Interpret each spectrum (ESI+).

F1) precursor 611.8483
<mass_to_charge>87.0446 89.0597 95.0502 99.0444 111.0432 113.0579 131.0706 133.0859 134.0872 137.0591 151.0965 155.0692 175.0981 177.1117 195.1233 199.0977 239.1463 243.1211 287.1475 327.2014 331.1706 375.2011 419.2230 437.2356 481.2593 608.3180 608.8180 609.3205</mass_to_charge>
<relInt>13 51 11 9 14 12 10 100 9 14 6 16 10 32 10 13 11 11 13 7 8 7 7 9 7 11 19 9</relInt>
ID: By mass alone: 131.0706 C6H11O3+, 99.0444 C5H7O2+, 89.0597 C4H9O2+, 87.0446 C4H7O2+. Formula: undetermined. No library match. It comes off at 4.3 min.

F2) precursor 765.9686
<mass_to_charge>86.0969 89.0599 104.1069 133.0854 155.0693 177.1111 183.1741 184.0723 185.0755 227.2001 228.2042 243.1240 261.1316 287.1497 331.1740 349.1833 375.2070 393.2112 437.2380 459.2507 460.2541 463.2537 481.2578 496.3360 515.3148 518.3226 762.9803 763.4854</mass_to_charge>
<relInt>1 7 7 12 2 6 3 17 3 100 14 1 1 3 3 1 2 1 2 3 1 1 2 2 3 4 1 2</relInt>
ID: By mass alone: 104.1069 C5H14NO+, 89.0599 C4H9O2+. Formula: undetermined. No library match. It comes off at 7.0 min.

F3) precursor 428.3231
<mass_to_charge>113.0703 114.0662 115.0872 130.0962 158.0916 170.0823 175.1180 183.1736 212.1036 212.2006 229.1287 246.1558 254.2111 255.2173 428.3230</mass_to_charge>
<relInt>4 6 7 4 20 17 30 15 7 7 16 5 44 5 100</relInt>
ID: By mass alone: 158.0916 C6H12N3O2+, 115.0872 C5H11N2O+, 113.0703 C5H9N2O+. Ranked ion formulas (unconfirmed): C21H42N5O4+, score 0.09. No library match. It comes off at 5.5 min.

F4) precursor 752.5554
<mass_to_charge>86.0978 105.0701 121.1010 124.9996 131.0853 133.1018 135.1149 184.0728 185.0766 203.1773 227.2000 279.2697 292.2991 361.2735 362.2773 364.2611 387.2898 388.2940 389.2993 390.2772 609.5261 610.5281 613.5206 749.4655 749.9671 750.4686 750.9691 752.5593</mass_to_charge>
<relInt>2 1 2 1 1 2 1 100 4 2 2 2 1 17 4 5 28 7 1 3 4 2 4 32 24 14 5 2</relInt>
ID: Best ion formula, uncertain: C43H79NO7P+. Likely class: Glycerophospholipids. It comes off at 9.6 min.
Peak formulas, by exact mass: 184.0728: C5H15NO4P+ | 361.2735: C23H37O3+ | 387.2898: C25H39O3+ | 609.5261: C41H69O3+ (C2H10NO4P lost) | 752.5593: precursor

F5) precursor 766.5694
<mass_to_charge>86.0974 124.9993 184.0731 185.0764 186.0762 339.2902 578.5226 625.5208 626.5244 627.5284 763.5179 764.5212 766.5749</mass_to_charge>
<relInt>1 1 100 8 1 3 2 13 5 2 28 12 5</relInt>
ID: Formula: undetermined. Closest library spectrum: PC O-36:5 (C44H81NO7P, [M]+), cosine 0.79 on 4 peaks; too weak to name it. It comes off at 8.8 min.

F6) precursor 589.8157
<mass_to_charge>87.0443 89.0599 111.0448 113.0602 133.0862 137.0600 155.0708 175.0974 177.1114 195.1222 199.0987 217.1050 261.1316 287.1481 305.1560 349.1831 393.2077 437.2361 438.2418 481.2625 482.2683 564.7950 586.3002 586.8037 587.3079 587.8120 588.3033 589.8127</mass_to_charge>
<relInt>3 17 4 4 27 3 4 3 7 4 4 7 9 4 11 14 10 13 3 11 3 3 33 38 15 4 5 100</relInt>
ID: By mass alone: 155.0708 C8H11O3+, 133.0862 C6H13O3+, 113.0602 C6H9O2+, 111.0448 C6H7O2+, 89.0599 C4H9O2+, 87.0443 C4H7O2+. Formula: undetermined. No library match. It comes off at 4.3 min.

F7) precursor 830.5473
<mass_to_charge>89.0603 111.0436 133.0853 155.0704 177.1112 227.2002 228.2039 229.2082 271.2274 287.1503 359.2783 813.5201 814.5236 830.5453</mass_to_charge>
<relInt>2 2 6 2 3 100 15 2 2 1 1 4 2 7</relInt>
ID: Best ion formula, uncertain: C40H80NO16+. It comes off at 7.4 min.
Peak formulas, by exact mass: 133.0853: C6H13O3+ | 227.2002: C14H27O2+ | 813.5201: C40H77O16+ (NH3 lost) | 830.5453: precursor

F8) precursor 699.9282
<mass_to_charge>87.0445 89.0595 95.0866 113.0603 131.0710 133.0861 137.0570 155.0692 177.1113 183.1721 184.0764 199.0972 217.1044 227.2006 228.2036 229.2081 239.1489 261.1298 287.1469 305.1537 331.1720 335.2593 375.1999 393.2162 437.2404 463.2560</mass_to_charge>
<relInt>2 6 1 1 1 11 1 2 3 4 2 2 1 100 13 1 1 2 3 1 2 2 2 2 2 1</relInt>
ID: By mass alone: 133.0861 C6H13O3+, 89.0595 C4H9O2+. Formula: undetermined. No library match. It comes off at 7.0 min.

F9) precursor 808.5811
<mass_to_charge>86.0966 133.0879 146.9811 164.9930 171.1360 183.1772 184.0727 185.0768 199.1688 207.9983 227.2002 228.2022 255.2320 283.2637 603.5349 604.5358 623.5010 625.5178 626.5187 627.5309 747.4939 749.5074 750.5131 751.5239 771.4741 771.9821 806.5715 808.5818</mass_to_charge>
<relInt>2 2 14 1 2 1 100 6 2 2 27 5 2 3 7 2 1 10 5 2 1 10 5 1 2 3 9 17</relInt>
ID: Neutral losses: C3H9N to 749.5074. Formula: undetermined. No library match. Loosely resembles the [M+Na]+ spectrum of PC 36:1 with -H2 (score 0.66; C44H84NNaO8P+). It comes off at 9.5 min.

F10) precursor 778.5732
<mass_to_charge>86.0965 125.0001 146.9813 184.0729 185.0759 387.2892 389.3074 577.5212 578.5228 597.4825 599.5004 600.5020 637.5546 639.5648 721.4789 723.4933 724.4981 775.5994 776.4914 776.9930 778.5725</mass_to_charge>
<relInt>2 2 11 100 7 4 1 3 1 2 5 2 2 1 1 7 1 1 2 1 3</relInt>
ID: C45H81NO7P+; most likely C45H80NO7P as [M+H]+. No structure assigned. It comes off at 10.3 min.
Peak formulas, by exact mass: 184.0729: C5H15NO4P+ | 387.2892: C25H39O3+ | 599.5004: C39H67O4+ (C6H14NO3P lost) | 778.5725: precursor

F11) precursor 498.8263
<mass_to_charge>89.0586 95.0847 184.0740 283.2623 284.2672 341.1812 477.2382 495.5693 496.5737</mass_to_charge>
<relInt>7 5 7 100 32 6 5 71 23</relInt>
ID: By mass alone: 95.0847 C7H11+, 89.0586 C4H9O2+. Formula: undetermined. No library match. It comes off at 8.6 min.

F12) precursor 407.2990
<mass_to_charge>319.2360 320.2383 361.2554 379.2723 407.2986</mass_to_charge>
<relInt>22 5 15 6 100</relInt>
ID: Likely Ethyl lauroyl arginate, CCCCCCCCCCCC(=O)NC(CCCN=C(N)N)C(=O)OCC or a close isomer (C20H40N4O3, [M+Na]+). Likely class: Carboxylic acids and derivatives. Another ion of the same compound would help confirm this. It comes off at 6.1 min.
Peak formulas, by exact mass: 361.2554: C18H34N4NaO2+ (C2H6O lost) | 407.2986: precursor

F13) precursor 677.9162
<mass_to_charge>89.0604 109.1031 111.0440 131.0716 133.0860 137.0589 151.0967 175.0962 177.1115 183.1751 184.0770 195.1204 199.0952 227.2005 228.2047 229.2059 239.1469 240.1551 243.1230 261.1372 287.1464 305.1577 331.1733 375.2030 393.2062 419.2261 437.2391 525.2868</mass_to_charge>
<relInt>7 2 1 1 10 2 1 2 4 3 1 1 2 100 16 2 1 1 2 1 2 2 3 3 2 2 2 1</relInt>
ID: By mass alone: 133.0860 C6H13O3+, 89.0604 C4H9O2+. Formula: undetermined. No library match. It comes off at 7.0 min.

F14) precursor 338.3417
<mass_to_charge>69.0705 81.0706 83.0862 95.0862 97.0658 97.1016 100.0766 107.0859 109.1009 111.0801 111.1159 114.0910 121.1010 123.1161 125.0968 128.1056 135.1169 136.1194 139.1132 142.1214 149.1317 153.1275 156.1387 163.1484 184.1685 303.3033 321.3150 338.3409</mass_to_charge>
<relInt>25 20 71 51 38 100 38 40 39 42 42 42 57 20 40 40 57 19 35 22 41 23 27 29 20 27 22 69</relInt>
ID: C22H44NO+; most likely C22H43NO as [M+H]+. No structure assigned. Likely class: Fatty Acyls. It comes off at 9.7 min.
Peak formulas, by exact mass: 69.0705: C5H9+ | 81.0706: C6H9+ | 83.0862: C6H11+ | 95.0862: C7H11+ | 97.1016: C7H13+ | 107.0859: C8H11+ | 109.1009: C8H13+ | 111.0801: C7H11O+ | 111.1159: C8H15+ | 114.0910: C6H12NO+ | 121.1010: C9H13+ | 123.1161: C9H15+ | 125.0968: C8H13O+ | 135.1169: C10H15+ | 142.1214: C8H16NO+ (C14H28 lost) | 149.1317: C11H17+ (C11H27NO lost) | 153.1275: C10H17O+ (C12H27N lost) | 156.1387: C9H18NO+ (C13H26 lost) | 163.1484: C12H19+ (C10H25NO lost) | 184.1685: C11H22NO+ (C11H22 lost) | 303.3033: C22H39+ (H2O + NH3 lost) | 321.3150: C22H41O+ (NH3 lost) | 338.3409: precursor

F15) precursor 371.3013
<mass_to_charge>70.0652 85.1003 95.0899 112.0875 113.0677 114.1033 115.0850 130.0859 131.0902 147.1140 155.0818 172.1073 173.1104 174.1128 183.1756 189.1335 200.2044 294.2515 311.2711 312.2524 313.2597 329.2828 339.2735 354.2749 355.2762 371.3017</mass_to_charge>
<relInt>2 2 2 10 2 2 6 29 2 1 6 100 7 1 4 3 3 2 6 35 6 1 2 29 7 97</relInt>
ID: Likely CCCCCCCCCCCC(=O)NC(CCCN=C(N)N)C(=O)OC or a close isomer (C19H38N4O3, [M+H]+). Likely class: Carboxylic acids and derivatives. It comes off at 6.0 min.
Chance of each structure for C19H38N4O3 [M+H]+: CCCCCCCCCCCC(=O)NC(CCCN=C(N)N)C(=O)OC: 0.74 | not listed: 0.26
Peak formulas, by exact mass: 112.0875: C5H10N3+ | 130.0859: C6H12NO2+ | 155.0818: C7H11N2O2+ | 172.1073: C7H14N3O2+ (C12H25NO lost) | 312.2524: C18H34NO3+ (CH5N3 lost) | 313.2597: C16H33N4O2+ (C3H6O lost) | 354.2749: C19H36N3O3+ (NH3 lost) | 371.3017: precursor

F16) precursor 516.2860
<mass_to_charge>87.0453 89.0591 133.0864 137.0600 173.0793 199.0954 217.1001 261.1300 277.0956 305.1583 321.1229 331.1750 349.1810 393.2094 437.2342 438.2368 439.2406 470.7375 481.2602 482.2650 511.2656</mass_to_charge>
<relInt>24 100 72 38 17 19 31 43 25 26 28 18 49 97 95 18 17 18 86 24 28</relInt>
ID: By mass alone: 133.0864 C6H13O3+, 89.0591 C4H9O2+. Formula: undetermined. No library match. It comes off at 4.5 min.

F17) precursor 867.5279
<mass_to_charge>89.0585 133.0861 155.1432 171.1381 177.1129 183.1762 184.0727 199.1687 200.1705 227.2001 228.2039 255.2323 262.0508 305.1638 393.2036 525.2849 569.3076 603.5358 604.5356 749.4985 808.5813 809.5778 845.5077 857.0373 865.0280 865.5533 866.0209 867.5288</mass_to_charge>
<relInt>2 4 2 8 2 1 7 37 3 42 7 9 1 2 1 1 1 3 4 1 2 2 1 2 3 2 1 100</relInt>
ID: By mass alone: 171.1381 C10H19O2+, 133.0861 C6H13O3+. Formula: undetermined. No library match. It comes off at 9.0 min.

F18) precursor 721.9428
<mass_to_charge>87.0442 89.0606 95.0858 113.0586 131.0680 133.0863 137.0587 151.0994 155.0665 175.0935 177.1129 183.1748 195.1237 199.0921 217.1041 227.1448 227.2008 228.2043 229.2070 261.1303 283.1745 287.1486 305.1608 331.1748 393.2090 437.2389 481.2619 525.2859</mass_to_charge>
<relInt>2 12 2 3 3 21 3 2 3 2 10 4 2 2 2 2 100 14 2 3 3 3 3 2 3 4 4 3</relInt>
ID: By mass alone: 133.0863 C6H13O3+, 89.0606 C4H9O2+. Formula: undetermined. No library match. It comes off at 6.9 min.

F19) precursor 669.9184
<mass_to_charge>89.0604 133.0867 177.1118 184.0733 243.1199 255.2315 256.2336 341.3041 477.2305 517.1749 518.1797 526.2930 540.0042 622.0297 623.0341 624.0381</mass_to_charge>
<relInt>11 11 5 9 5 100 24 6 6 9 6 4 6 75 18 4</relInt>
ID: By mass alone: 133.0867 C6H13O3+, 89.0604 C4H9O2+. Formula: undetermined. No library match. It comes off at 7.6 min.

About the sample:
Source given for the study: food metagenome
Acquired on: maXis
Preparation in this study: Standard ethanol extraction; C18 reversed-phase UHPLC; Bruker maXis Impact Q-TOF, positive polarity data-dependent MS/MS.
Extract: ethanol
Material: honey maple turkey
Method: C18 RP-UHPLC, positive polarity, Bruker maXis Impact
Study: GFOP - Food - Plate5 meat
